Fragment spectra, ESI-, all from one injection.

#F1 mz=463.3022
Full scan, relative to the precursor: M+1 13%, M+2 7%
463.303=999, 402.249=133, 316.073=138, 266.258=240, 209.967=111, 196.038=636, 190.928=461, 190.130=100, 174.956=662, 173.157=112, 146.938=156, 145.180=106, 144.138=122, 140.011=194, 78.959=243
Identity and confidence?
Best ion formula, uncertain: C23H45NO6P-. The selected precursor is its M+1 isotope peak. Eluted at 4.4 min. CE 30.

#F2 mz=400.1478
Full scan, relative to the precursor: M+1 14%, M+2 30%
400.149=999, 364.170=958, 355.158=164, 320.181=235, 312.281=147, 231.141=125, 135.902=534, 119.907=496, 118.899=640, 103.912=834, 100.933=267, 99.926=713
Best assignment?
Mass differences fit HCl to 364.170, HPO3 to 320.181. Eluted at 7.2 min. CE 30.

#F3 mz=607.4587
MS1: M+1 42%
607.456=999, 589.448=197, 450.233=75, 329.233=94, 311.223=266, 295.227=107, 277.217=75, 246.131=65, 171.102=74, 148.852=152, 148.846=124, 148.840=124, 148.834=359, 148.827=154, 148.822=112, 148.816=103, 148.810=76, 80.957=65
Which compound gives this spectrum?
Best ion formula, uncertain: C36H63O7-. A better scan would help confirm this. Eluted at 5.7 min. CE 30.

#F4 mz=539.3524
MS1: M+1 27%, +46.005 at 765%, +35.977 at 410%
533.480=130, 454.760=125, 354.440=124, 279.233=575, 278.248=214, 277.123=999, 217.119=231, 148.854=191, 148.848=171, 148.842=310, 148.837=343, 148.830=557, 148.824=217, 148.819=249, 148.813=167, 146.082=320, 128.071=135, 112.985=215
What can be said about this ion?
Composition C29H51N2O5S-; not identified further. A better scan would help confirm this. Much of the strong signal is not assigned to this ion. Eluted at 5.4 min. CE 30.

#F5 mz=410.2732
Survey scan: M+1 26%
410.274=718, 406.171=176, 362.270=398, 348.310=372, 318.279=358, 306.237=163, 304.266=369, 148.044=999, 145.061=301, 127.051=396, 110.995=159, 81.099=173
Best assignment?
A weak lead: FA 18:2 amide of methionine, C23H41NO3S, [M-H]-. Eluted at 4.5 min. CE 30.
Fragment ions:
- 410.274 precursor
- 362.270 C22H36NO3- (CH4S lost)
- 318.279 C21H36NO- (C2H4O2S lost)
- 304.266 C20H34NO-
- 148.044 C5H10NO2S-

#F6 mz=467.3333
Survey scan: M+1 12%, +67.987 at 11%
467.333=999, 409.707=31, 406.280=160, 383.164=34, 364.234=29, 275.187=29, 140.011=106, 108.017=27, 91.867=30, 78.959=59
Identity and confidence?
Best ion formula, uncertain: C23H49NO6P-. The selected precursor is its M+1 isotope peak. Eluted at 6.1 min. CE 30.

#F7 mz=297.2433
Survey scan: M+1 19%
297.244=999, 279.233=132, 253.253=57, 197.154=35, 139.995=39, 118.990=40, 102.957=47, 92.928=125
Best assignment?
Best ion formula, uncertain: C18H33O3-. Eluted at 4.7 min. CE 30.

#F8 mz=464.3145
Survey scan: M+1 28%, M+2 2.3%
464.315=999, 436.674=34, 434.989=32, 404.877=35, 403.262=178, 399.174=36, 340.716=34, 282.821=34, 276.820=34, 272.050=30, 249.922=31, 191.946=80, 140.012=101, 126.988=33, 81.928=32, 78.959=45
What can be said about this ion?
Best ion formula, uncertain: C23H47NO6P-. Eluted at 4.5 min. CE 30.

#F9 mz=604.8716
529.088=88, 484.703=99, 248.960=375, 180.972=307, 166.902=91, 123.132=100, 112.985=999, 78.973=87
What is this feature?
Reads as inorganic or metal-containing ion. The spectrum may be mixed. Eluted at 6.8 min. CE 30.

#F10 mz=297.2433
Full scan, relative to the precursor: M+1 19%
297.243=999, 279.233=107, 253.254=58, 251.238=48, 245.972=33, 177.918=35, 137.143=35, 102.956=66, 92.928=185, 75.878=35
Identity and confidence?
Best ion formula, uncertain: C18H33O3-. Eluted at 6.4 min. CE 30.

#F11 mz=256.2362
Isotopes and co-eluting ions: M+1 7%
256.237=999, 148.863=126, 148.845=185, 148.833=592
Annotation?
Best ion formula, uncertain: C16H31O2-. The selected precursor is its M+1 isotope peak. Eluted at 7.0 min. CE 30.

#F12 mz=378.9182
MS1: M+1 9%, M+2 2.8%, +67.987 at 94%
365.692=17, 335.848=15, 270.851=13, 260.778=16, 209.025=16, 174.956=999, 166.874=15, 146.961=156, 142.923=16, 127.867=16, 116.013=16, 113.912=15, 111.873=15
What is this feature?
Reads as inorganic or metal-containing ion. Eluted at 6.7 min. CE 30.

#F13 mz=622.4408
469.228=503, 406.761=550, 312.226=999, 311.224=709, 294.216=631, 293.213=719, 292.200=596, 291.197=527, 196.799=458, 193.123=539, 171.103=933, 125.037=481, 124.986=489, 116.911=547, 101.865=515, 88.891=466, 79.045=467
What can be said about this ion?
Best ion formula, uncertain: C36H61O8-. The selected precursor is its M+1 isotope peak. Eluted at 6.0 min. CE 30.

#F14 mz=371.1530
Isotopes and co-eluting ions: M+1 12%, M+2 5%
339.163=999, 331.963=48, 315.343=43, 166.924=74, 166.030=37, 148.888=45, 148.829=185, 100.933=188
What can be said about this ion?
Tentative formulas, best first: C18H27O6S- 0.13. Eluted at 7.0 min. CE 30.

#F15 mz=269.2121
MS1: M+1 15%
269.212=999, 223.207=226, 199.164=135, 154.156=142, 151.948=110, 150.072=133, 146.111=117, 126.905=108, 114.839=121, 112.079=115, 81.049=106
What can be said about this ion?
Best ion formula, uncertain: C16H29O3-. Eluted at 4.8 min. CE 30.

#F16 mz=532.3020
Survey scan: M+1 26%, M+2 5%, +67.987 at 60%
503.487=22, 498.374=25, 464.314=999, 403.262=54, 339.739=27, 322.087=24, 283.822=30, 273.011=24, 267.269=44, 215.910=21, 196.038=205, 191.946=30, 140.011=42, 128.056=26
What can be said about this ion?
A weak lead: LPE O-18:1, C23H48NO6P, [M-H+HCOONa]-. Another ion of the same compound would help confirm this. Eluted at 6.0 min. CE 30.
Fragment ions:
- 403.262 C21H40O5P-
- 267.269 C18H35O-

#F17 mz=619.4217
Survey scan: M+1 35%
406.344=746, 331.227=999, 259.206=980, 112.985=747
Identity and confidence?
Best ion formula, uncertain: C36H59O8-. Eluted at 6.6 min. CE 30.
Fragment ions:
- 406.344 C26H46O3-•
- 331.227 C21H31O3-
- 259.206 C18H27O-

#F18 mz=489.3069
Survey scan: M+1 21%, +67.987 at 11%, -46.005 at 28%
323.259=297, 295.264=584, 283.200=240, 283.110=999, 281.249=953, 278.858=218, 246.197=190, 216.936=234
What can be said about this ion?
Best ion formula, uncertain: C25H45O9-. Eluted at 4.6 min. CE 30.
Fragment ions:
- 323.259 C20H35O3-
- 295.264 C19H35O2-
- 281.249 C18H33O2-
- 246.197 C17H26O-•

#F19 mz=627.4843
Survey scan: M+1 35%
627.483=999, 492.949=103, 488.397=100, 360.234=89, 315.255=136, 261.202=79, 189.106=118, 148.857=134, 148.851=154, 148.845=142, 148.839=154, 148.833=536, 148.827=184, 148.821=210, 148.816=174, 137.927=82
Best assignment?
Composition C36H67O8-; not identified further. Another ion of the same compound would help confirm this. Much of the strong signal is not assigned to this ion. Eluted at 4.6 min. CE 30.

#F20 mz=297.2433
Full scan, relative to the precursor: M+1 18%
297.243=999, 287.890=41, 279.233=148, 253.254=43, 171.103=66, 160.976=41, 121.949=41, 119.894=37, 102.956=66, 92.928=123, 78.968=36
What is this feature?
Best ion formula, uncertain: C18H33O3-. Eluted at 7.0 min. CE 30.

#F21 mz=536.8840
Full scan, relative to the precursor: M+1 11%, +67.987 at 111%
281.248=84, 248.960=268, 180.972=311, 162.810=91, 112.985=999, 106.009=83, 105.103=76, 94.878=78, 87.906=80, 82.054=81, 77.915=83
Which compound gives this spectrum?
Reads as inorganic or metal-containing ion. Eluted at 4.4 min. CE 30.

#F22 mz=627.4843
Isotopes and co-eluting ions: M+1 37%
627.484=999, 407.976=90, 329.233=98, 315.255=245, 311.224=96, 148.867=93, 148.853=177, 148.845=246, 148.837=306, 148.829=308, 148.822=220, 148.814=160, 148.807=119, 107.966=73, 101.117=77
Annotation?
Best ion formula, uncertain: C36H67O8-. Much of the strong signal is not assigned to this ion. Eluted at 4.1 min. CE 30.

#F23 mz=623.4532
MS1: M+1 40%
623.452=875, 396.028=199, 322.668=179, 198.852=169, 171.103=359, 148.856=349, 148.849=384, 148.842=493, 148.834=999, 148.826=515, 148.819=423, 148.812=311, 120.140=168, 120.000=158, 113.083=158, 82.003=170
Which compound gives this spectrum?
Best ion formula, uncertain: C36H63O8-. A better scan would help confirm this. Much of the strong signal is not assigned to this ion. Eluted at 4.7 min. CE 30.

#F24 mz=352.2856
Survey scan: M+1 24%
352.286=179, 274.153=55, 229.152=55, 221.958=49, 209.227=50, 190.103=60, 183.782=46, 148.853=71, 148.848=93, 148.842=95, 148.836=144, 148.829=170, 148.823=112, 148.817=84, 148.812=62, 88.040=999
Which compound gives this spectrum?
Likely formula C21H39NO3 ([M-H]-, ion C21H38NO3-). Eluted at 5.3 min. CE 30.
Fragment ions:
- 352.286 precursor
- 209.227 C15H29-
- 88.040 C3H6NO2-

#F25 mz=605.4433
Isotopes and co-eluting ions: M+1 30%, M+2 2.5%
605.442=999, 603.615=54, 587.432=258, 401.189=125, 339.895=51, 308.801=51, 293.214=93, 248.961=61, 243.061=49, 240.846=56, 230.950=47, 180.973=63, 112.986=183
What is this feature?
Best ion formula, uncertain: C36H61O7-. Eluted at 5.0 min. CE 30.

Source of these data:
Organism or sample type: Helicoverpa armigera
Instrument: Thermo Fusion Tribrid Orbitrap
This injection: method: negative mode; treatment: artificial diet (control); time: late response (48 h); material: whole larvae; medium: artificial diet; sample source: Late
Dataset: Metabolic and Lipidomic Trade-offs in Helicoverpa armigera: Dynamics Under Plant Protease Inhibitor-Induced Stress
